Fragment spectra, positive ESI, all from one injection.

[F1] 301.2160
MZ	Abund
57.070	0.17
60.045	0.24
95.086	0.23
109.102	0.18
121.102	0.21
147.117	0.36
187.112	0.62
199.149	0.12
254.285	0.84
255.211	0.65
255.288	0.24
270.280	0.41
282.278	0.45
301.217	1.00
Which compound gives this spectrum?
Ion formula C20H29O2+; adduct and structure open. Confidence 1.00. RT = 6.2 min.
Peaks:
  57.070 C4H9+
  95.086 C7H11+
  109.102 C8H13+
  121.102 C9H13+
  147.117 C11H15+
  187.112 C13H15O+
  199.149 C15H19+
  255.211 C19H27+ loss of CH2O2
  301.217 C20H29O2+ precursor

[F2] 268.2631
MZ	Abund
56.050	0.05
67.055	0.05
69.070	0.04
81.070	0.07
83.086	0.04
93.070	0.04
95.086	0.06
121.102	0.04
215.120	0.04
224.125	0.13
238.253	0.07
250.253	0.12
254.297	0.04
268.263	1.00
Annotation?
Ion formula C17H34NO+; adduct and structure open. Confidence 1.00. RT = 5.5 min.
Peaks:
  56.050 C3H6N+
  67.055 C5H7+
  69.070 C5H9+
  81.070 C6H9+
  83.086 C6H11+
  93.070 C7H9+
  95.086 C7H11+
  121.102 C9H13+
  238.253 C16H32N+ loss of CH2O
  250.253 C17H32N+ loss of H2O
  268.263 C17H34NO+ precursor

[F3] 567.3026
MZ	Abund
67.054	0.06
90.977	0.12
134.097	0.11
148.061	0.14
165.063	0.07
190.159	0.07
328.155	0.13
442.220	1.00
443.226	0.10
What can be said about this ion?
Small ions: 134.097 C9H12N+, 67.054 C5H7+. RT = 5.1 min

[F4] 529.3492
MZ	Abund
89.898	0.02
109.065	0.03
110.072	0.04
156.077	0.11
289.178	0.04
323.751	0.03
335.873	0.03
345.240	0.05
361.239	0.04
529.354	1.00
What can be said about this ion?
Small ions: 156.077 C6H10N3O2+, 109.065 C7H9O+. RT = 4.4 min

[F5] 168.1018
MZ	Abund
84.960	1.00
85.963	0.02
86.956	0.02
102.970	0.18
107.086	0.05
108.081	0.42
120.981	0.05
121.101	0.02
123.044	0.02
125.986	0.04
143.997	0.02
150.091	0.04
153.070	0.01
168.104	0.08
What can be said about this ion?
Tentative composition C9H14NO2+. Some main peaks are unassigned, so the spectrum may be mixed. RT = 4.9 min

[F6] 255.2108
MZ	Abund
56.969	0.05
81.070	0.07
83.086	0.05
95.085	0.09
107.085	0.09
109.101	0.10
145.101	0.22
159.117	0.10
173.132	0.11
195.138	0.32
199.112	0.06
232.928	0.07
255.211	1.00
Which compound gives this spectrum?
Ion formula C19H27+; adduct and structure open. Confidence 0.99. RT = 5.1 min.
Peaks:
  81.070 C6H9+
  83.086 C6H11+
  95.085 C7H11+
  107.085 C8H11+
  109.101 C8H13+
  145.101 C11H13+
  159.117 C12H15+ loss of C7H12
  173.132 C13H17+ loss of C6H10
  255.211 C19H27+ precursor

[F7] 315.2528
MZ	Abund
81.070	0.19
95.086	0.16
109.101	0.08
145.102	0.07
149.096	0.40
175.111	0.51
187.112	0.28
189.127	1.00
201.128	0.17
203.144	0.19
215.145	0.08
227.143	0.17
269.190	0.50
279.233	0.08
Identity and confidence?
Ion formula C18H35O4+; adduct and structure open. This scan alone may not settle the call. Some main peaks are unassigned, so the spectrum may be mixed. RT = 5.3 min

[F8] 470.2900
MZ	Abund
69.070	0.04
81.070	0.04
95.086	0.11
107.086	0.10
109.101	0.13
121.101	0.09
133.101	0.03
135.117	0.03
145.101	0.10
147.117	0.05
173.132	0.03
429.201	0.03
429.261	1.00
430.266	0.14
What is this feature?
Small ions: 145.101 C11H13+, 121.101 C9H13+, 109.101 C8H13+, 107.086 C8H11+, 95.086 C7H11+. RT = 4.9 min

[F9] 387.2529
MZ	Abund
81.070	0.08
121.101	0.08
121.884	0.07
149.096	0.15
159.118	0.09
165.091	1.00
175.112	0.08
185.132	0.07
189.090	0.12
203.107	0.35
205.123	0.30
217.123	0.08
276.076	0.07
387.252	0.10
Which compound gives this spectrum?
Likely formula C24H34O4 ([M+H]+, ion C24H35O4+). Likely class: Prenol lipids. Confidence 0.88. RT = 6.2 min.
Structure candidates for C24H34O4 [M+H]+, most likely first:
  9'-Carboxy-alpha-tocotrienol, CC(=CCCC1(C)CCc2c(C)c(O)c(C)c(C)c2O1)CCC=C(C)C(=O)O 0.49
  CC(=CCCC1(C)CCc2cc(O)cc(C)c2O1)CCC=C(C)CCC(=O)O 0.07
  other 0.44
Peaks:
  81.070 C6H9+
  121.101 C9H13+
  149.096 C10H13O+
  159.118 C12H15+
  165.091 C10H13O2+
  175.112 C12H15O+
  189.090 C12H13O2+
  203.107 C13H15O2+
  205.123 C13H17O2+
  217.123 C14H17O2+
  387.252 C24H35O4+ precursor

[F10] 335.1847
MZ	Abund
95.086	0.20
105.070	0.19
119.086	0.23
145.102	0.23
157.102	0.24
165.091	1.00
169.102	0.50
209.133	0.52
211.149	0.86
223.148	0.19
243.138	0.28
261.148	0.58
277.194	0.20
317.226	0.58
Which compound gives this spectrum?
Likely formula C19H26O5 ([M+H]+, ion C19H27O5+). Confidence 0.70. RT = 5.5 min.
Structure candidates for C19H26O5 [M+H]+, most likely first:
  Rubrosterone, CC12CC(O)C(O)CC1C(=O)C=C1C2CCC2(C)C(=O)CCC12O 0.32
  gibberellin A10, CC1(O)CC23CC1CCC2C12CCCC(C)(C(=O)O1)C2C3C(=O)O 0.04
  other 0.64
Peaks:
  95.086 C7H11+
  105.070 C8H9+
  119.086 C9H11+
  145.102 C11H13+
  157.102 C12H13+
  165.091 C10H13O2+
  169.102 C13H13+
  209.133 C16H17+
  211.149 C16H19+
  223.148 C17H19+
  243.138 C16H19O2+ loss of C3H8O3
  261.148 C16H21O3+ loss of C3H6O2

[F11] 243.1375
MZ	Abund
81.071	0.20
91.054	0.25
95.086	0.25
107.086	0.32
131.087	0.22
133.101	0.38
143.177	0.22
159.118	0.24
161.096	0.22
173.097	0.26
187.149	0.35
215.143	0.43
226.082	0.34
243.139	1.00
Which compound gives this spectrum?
Tentative composition C16H19O2+. Confidence 0.74. RT = 5.1 min.
Peaks:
  81.071 C6H9+
  91.054 C7H7+
  95.086 C7H11+
  107.086 C8H11+
  133.101 C10H13+
  161.096 C11H13O+ loss of C5H6O
  173.097 C12H13O+ loss of C4H6O
  187.149 C14H19+ loss of C2O2
  215.143 C15H19O+ loss of CO
  243.139 C16H19O2+ precursor

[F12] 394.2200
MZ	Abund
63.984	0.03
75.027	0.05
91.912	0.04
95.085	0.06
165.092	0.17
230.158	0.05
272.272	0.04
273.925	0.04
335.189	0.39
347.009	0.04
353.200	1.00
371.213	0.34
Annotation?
Small ions: 165.092 C10H13O2+, 95.085 C7H11+. RT = 5.7 min

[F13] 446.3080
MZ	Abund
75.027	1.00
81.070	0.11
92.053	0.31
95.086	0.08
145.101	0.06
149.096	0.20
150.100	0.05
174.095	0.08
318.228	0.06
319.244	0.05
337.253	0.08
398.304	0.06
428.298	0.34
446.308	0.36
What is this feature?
Tentative composition C27H44NO2S+. Confidence 0.51. RT = 5.8 min.
Structure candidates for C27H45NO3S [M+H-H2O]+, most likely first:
  CSCCNC(=O)CCC(C)C1CCC2C3C(O)CC4CC(=O)CCC4(C)C3CCC12C (in silico) 0.13
  other 0.87
Peaks:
  75.027 C3H7S+
  81.070 C6H9+
  92.053 C3H10NS+
  95.086 C7H11+
  145.101 C11H13+
  149.096 C10H13O+
  174.095 C8H16NOS+
  319.244 C24H31+
  337.253 C24H33O+
  398.304 C26H40NO2+ loss of CH4S
  428.298 C27H42NOS+ loss of H2O
  446.308 C27H44NO2S+ precursor

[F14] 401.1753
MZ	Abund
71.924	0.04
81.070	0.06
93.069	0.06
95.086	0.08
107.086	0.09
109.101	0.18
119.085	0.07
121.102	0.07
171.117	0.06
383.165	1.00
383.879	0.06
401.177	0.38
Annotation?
Ranked ion formulas (unconfirmed): C26H25O4+ (score 0.66, explains 88%); C14H29N2O11+ (score 0.26, explains 88%). If C26H25O4+: peaks explained: 383.165 C26H23O3+, 171.117 C13H15+, 121.102 C9H13+, 119.085 C9H11+, 109.101 C8H13+, 107.086 C8H11+, 95.086 C7H11+, 93.069 C7H9+, 81.070 C6H9+. Mass differences fit H2O to 383.165. RT = 4.9 min

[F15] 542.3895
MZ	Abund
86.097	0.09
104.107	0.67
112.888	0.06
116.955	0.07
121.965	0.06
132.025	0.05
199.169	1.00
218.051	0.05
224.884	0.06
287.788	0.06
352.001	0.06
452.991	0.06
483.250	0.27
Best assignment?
Ion formula C26H56NO10+; adduct and structure open. Likely class: Fatty Acyls. This scan alone may not settle the call. Confidence 0.98. RT = 6.0 min.
Peaks:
  199.169 C12H23O2+
  218.051 C4H12NO9+

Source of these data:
Species: Rattus norvegicus
Acquired on: Q Exactive
Preparation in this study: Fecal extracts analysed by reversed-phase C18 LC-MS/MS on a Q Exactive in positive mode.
Setting: chronic disruption of rhythms
Material: feces
Treatment: prebiotic diet
Study: ONR Primary - Rat - fecal
Accession: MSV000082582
